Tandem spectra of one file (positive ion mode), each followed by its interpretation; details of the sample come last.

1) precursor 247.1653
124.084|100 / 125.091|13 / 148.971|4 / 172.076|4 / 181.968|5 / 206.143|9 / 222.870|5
Tentative composition C12H19N6+. A better scan would help confirm this. Much of the strong signal is not assigned to this ion. RT 10.4 min.

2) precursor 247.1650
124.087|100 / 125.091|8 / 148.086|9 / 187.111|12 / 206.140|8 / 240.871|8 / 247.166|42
Tentative composition C12H19N6+. A better scan would help confirm this. RT 10.1 min.
Fragment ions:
  124.087 C6H10N3+
  148.086 C8H10N3+ (C4H9N3 lost)
  206.140 C10H16N5+ (C2H3N lost)
  247.166 C12H19N6+ precursor

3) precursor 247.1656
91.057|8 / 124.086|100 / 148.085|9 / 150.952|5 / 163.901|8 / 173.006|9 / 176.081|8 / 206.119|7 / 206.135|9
Tentative composition C12H19N6+. A better scan would help confirm this. RT 10.2 min.
Fragment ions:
  124.086 C6H10N3+

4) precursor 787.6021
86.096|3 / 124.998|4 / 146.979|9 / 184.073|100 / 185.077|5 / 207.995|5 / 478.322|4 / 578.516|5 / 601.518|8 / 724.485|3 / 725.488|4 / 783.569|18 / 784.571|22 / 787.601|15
The ion is C44H85NO8P+. Class: Glycerophospholipids. The selected precursor is its M+1 isotope peak. RT 10.4 min.

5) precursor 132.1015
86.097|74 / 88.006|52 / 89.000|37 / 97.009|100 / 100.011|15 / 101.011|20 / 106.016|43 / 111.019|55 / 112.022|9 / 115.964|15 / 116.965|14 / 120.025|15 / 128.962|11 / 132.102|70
The ion is C6H14NO2+. Much of the strong signal is not assigned to this ion. RT 10.4 min.

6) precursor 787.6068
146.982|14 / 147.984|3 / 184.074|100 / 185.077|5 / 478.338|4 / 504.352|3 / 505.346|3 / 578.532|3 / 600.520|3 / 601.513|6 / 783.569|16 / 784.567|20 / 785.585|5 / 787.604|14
The ion is C44H85NO8P+. Class: Glycerophospholipids. The selected precursor is its M+1 isotope peak. RT 10.4 min.

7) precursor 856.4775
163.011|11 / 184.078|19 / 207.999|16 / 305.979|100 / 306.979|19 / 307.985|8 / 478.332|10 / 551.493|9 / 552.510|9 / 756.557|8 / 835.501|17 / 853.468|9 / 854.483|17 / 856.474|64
Formula: undetermined. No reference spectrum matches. RT 10.0 min.

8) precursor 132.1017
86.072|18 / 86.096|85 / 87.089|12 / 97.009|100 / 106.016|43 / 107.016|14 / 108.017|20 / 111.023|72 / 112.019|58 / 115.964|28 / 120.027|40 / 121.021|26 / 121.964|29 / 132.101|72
The ion is C6H14NO2+. Much of the strong signal is not assigned to this ion. RT 10.4 min.

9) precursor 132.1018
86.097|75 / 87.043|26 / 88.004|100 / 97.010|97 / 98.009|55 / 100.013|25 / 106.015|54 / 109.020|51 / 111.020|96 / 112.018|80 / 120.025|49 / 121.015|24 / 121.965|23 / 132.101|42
The ion is C6H14NO2+. Much of the strong signal is not assigned to this ion. RT 10.5 min.

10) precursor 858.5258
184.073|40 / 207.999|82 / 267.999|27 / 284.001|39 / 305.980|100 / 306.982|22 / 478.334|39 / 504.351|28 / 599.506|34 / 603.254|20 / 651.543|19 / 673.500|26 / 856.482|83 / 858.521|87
Tentatively the lipid PS 40:6 (C46H78NO10P, [M+Na]+). RT 10.5 min.

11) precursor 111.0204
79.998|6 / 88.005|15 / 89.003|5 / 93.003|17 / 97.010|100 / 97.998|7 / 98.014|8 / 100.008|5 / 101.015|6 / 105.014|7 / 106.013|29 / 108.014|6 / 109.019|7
Tentative composition C2H8O3P+. A better scan would help confirm this. Much of the strong signal is not assigned to this ion. RT 10.1 min.

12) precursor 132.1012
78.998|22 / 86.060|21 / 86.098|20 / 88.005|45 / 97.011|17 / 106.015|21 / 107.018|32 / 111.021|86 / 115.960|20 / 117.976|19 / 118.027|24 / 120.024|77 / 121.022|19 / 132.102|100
Tentative composition C6H14NO2+. Much of the strong signal is not assigned to this ion. RT 10.3 min.

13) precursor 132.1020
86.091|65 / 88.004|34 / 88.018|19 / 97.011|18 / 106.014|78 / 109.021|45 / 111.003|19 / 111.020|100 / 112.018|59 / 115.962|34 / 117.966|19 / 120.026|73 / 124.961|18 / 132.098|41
The ion is C6H14NO2+. A better scan would help confirm this. Much of the strong signal is not assigned to this ion. RT 10.4 min.

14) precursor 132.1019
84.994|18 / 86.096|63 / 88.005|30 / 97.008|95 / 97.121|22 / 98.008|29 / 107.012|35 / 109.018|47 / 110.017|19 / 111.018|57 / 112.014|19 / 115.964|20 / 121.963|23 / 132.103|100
Likely formula C6H13NO2 ([M+H]+, ion C6H14NO2+). Much of the strong signal is not assigned to this ion. RT 10.5 min.

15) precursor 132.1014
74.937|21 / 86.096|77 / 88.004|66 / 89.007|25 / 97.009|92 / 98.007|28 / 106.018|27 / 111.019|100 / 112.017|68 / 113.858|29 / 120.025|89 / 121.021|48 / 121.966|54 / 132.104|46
The ion is C6H14NO2+. Much of the strong signal is not assigned to this ion. RT 10.3 min.

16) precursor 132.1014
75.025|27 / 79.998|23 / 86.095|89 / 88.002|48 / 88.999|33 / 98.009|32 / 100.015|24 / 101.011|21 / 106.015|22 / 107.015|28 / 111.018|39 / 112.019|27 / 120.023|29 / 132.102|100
Likely formula C6H13NO2 ([M+H]+, ion C6H14NO2+). Much of the strong signal is not assigned to this ion. RT 10.1 min.

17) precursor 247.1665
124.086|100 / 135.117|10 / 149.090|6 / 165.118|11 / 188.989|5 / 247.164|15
Tentative composition C12H19N6+. A better scan would help confirm this. RT 10.2 min.
Fragment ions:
  124.086 C6H10N3+
  247.164 C12H19N6+ precursor

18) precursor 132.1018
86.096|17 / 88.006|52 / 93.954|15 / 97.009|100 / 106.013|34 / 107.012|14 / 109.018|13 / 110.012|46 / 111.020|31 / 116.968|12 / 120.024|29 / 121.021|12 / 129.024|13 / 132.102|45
Likely formula C6H13NO2 ([M+H]+, ion C6H14NO2+). Much of the strong signal is not assigned to this ion. RT 10.2 min.

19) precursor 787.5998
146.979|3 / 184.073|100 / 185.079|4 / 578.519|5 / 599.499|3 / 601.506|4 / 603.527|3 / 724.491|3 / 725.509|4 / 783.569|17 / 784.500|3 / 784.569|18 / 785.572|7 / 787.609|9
Tentative composition C44H85NO8P+. The selected precursor is its M+1 isotope peak. RT 10.4 min.

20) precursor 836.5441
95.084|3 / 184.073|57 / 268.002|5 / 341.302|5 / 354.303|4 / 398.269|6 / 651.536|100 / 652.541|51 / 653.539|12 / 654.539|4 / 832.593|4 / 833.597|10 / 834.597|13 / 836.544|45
The ion is C46H79NO10P+. RT 10.1 min.

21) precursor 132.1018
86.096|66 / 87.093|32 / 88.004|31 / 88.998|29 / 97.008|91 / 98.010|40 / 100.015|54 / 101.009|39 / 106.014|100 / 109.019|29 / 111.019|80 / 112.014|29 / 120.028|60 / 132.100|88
Precursor loses CH2O2 to 86.096. Formula: undetermined. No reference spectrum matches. RT 10.1 min.

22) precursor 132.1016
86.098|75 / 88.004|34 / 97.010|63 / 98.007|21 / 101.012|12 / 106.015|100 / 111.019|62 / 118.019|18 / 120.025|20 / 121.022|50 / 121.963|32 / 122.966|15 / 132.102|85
The ion is C6H14NO2+. Much of the strong signal is not assigned to this ion. RT 10.1 min.

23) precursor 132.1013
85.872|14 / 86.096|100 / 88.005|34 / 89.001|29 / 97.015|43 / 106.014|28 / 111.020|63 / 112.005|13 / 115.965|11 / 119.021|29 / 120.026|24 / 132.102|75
The ion is C6H14NO2+. A better scan would help confirm this. Much of the strong signal is not assigned to this ion. RT 10.3 min.

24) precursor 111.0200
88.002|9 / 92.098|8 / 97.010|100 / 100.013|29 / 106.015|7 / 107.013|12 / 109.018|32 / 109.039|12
Tentative composition C2H8O3P+. A better scan would help confirm this. Much of the strong signal is not assigned to this ion. RT 10.0 min.

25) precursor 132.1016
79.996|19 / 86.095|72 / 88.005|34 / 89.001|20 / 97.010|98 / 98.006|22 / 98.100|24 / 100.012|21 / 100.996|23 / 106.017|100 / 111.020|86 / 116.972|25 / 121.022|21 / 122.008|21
The ion is C6H14NO2+. A better scan would help confirm this. Much of the strong signal is not assigned to this ion. RT 10.5 min.

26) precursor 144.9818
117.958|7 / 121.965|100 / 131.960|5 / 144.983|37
Reads as inorganic or metal-containing ion. RT 10.0 min.

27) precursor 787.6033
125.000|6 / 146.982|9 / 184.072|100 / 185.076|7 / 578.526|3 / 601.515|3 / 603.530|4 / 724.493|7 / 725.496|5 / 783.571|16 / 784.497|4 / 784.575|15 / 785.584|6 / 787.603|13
The ion is C44H85NO8P+. Class: Glycerophospholipids. The selected precursor is its M+1 isotope peak. RT 10.4 min.

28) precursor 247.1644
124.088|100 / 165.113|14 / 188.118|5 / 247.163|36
Tentative composition C12H19N6+. A better scan would help confirm this. Much of the strong signal is not assigned to this ion. RT 10.4 min.

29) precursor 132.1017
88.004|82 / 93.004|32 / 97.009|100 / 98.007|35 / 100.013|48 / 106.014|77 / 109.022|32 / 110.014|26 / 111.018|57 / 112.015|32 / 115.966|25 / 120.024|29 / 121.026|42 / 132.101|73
The ion is C6H14NO2+. Much of the strong signal is not assigned to this ion. RT 10.4 min.

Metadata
Acquired on: maXis
Sample: run type: blank
Data set: CalTech murine model autism study
Repository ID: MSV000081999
